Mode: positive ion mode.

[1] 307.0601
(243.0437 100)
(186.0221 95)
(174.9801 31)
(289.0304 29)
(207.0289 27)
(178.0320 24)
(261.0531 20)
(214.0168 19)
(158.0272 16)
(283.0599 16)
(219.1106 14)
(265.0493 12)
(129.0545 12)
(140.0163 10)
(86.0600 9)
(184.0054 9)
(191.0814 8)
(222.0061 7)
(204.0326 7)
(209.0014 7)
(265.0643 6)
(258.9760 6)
Ion formula probably C10H15N2O7S+. CE 25.
Ranked candidates for C10H14N2O7S [M+H]+: N-(4-oxoglutaryl)-cysteinylglycine, O=C(O)CNC(=O)C(CS)NC(=O)CCC(=O)C(=O)O 15%; O=C(O)CCC(=O)C(=O)NC(CS)C(=O)NCC(=O)O (in silico) 5%; something else 80%
Peak assignments: m/z 86.0600 C4H8NO+; m/z 129.0545 C6H9O3+; m/z 140.0163 C6H6NOS+; m/z 158.0272 C6H8NO2S+; m/z 174.9801 C4H3N2O4S+; m/z 178.0320 C9H8NOS+; m/z 186.0221 C7H8NO3S+; m/z 204.0326 C7H10NO4S+; m/z 207.0289 C10H7O5+; m/z 209.0014 C8H5N2O3S+; m/z 214.0168 C8H8NO4S+; m/z 222.0061 C6H8NO6S+; m/z 243.0437 C9H11N2O4S+; m/z 265.0493 C8H13N2O6S+

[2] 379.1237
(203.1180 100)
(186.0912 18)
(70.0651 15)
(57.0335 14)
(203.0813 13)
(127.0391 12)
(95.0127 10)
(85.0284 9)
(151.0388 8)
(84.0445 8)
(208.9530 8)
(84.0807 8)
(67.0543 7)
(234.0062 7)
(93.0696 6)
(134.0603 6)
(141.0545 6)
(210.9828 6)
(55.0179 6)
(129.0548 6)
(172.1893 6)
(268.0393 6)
Low-mass fragments fit 151.0388 C8H7O3+, 141.0545 C7H9O3+, 129.0548 C6H9O3+, 127.0391 C6H7O3+, 95.0127 C5H3O2+, 93.0696 C7H9+, 85.0284 C4H5O2+, 84.0807 C5H10N+, 84.0445 C4H6NO+, 70.0651 C4H8N+, 67.0543 C5H7+, 57.0335 C3H5O+, 55.0179 C3H3O+. No confident formula. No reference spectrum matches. CE 60.

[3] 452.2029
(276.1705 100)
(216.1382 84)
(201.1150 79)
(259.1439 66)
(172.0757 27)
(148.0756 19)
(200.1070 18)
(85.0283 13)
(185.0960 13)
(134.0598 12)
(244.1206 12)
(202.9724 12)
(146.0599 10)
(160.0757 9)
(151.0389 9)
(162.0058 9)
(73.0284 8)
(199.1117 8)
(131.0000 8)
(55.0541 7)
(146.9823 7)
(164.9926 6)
Neutral losses: C6H8O6 to 276.1705. Low-mass fragments fit 160.0757 C10H10NO+, 151.0389 C8H7O3+, 148.0756 C9H10NO+, 146.0599 C9H8NO+, 134.0598 C8H8NO+, 85.0283 C4H5O2+, 73.0284 C3H5O2+, 55.0541 C4H7+. Ranked ion formulas (unconfirmed): C21H30N3O8+ (score 0.29, explains 93%). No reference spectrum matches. CE 60.

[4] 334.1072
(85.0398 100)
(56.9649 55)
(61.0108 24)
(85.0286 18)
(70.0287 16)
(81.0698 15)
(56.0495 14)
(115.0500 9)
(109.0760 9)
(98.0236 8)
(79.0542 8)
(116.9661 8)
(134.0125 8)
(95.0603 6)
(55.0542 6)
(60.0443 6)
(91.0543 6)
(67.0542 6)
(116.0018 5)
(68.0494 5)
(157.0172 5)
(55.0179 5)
Low-mass fragments fit 115.0500 C4H7N2O2+, 109.0760 C6H9N2+, 98.0236 C4H4NO2+, 95.0603 C5H7N2+, 91.0543 C7H7+, 85.0398 C3H5N2O+, 85.0286 C4H5O2+, 81.0698 C6H9+, 79.0542 C6H7+, 70.0287 C3H4NO+, 68.0494 C4H6N+, 67.0542 C5H7+, 60.0443 C2H6NO+, 56.0495 C3H6N+, 55.0542 C4H7+, 55.0179 C3H3O+. No confident formula. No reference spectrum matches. CE 80.

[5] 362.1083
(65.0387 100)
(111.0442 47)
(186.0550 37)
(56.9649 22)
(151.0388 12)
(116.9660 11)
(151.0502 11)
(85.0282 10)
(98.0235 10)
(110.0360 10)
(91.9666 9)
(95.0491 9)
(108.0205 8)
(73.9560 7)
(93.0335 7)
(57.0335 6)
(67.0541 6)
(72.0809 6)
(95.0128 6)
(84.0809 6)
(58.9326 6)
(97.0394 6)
The ion is C14H20NO10+. A better scan would help confirm this. CE 80.
Peak assignments: m/z 57.0335 C3H5O+; m/z 65.0387 C5H5+; m/z 67.0541 C5H7+; m/z 85.0282 C4H5O2+; m/z 93.0335 C6H5O+; m/z 95.0128 C5H3O2+; m/z 95.0491 C6H7O+; m/z 111.0442 C6H7O2+; m/z 151.0388 C8H7O3+; m/z 186.0550 C11H8NO2+

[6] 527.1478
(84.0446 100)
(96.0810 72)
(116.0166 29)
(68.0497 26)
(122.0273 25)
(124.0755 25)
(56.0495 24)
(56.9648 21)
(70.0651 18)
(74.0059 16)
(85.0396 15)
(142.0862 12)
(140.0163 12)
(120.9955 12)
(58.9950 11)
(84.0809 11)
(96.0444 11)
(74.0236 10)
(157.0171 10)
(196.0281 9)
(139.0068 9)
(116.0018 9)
Low-mass fragments fit 142.0862 C7H12NO2+, 124.0755 C7H10NO+, 96.0810 C6H10N+, 96.0444 C5H6NO+, 85.0396 C3H5N2O+, 84.0809 C5H10N+, 84.0446 C4H6NO+, 74.0236 C2H4NO2+, 70.0651 C4H8N+, 68.0497 C4H6N+, 56.0495 C3H6N+. No confident formula. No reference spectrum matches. CE 80.

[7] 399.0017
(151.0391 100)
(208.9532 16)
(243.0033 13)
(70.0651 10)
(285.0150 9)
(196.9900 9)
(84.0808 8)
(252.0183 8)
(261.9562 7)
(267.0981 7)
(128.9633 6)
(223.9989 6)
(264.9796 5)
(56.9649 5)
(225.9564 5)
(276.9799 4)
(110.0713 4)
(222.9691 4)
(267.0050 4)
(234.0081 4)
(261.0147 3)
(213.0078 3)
Low-mass fragments fit 84.0808 C5H10N+, 70.0651 C4H8N+. No confident formula. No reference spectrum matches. CE 50.

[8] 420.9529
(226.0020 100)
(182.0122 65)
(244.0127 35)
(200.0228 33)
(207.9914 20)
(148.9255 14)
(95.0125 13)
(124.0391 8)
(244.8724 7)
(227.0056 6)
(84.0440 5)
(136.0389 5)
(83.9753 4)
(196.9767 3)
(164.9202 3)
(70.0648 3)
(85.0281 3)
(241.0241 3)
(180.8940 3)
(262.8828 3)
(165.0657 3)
Low-mass fragments fit 124.0391 C6H6NO2+, 95.0125 C5H3O2+. No confident formula. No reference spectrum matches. CE 50.

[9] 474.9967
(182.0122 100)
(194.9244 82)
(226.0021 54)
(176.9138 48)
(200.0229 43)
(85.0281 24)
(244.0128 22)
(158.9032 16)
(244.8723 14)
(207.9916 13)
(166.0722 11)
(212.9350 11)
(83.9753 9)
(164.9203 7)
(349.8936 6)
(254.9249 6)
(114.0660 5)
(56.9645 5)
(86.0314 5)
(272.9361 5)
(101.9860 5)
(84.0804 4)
Low-mass fragments fit 166.0722 C6H8N5O+, 114.0660 C4H8N3O+, 85.0281 C4H5O2+. No confident formula. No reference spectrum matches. CE 50.

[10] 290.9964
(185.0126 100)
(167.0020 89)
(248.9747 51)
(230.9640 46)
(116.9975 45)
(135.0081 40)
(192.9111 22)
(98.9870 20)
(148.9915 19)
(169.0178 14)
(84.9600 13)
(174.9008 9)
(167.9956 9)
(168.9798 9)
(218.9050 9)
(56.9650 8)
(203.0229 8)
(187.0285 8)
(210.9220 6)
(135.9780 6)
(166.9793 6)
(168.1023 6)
Probably not a sample metabolite as such: calcium adduct ion, CaC7H11N2O6S+. CE 40.

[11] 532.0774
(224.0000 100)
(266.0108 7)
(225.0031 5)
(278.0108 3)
No confident formula. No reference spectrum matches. CE 30.

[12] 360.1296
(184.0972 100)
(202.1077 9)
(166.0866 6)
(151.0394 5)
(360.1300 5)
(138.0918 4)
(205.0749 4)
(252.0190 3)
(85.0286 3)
Ion C15H22NO9+, likely [M+H]+ of C15H21NO9; structure open. CE 30.
Peak assignments: m/z 138.0918 C8H12NO+; m/z 151.0394 C8H7O3+; m/z 166.0866 C9H12NO2+; m/z 184.0972 C9H14NO3+; m/z 202.1077 C9H16NO4+; m/z 360.1300 C15H22NO9+ (precursor)

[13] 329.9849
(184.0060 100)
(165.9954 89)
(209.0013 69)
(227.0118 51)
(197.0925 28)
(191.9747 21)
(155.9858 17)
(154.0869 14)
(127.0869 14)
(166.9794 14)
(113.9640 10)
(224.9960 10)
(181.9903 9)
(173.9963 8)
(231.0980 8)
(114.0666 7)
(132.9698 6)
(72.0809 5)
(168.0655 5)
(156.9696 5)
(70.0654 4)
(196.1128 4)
Low-mass fragments fit 127.0869 C6H11N2O+, 114.0666 C4H8N3O+, 72.0809 C4H10N+. No confident formula. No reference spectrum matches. CE 30.

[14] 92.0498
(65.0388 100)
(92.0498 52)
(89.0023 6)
Ion formula probably C6H6N+. Another ion of the same compound would help confirm this. CE 20.
Peak assignments: m/z 65.0388 C5H5+; m/z 92.0498 C6H6N+ (precursor)

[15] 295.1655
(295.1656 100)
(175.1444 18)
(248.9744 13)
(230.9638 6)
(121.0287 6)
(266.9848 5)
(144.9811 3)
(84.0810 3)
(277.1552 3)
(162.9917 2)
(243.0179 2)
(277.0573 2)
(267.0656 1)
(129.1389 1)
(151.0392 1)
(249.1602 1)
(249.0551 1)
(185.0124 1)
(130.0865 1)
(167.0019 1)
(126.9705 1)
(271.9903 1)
Ion C15H23N2O4+, likely [M+H]+ of C15H22N2O4; structure open. CE 20.

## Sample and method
Species named by the depositors: Homo sapiens
Dataset: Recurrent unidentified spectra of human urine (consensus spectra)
